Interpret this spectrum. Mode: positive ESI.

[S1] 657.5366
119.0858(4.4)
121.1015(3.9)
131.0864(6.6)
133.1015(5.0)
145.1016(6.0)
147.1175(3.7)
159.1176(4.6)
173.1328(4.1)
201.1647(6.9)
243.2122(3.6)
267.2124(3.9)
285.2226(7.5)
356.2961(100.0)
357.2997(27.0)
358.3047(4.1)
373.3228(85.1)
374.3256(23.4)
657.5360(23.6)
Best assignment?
Small ions: 145.1016 C11H13+, 133.1015 C10H13+, 131.0864 C10H11+. RT 9.9 min.

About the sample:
MS platform: maXis
Study design: Crude synthetic mixtures of N-acyl amides, made with fatty acids of different chain lengths and unsaturation, were analysed by LC-MS/MS. The spectra serve as reference standards for reverse metabolomics searches of public datasets. There is no biological comparison.
Method: LC-MS/MS positive mode, maXis Q-ToF
Run type: standard
Material: synthetic N-acyl amide mixture from C20:5 fatty acid
Title: Synthetic mixtures of acyl amides
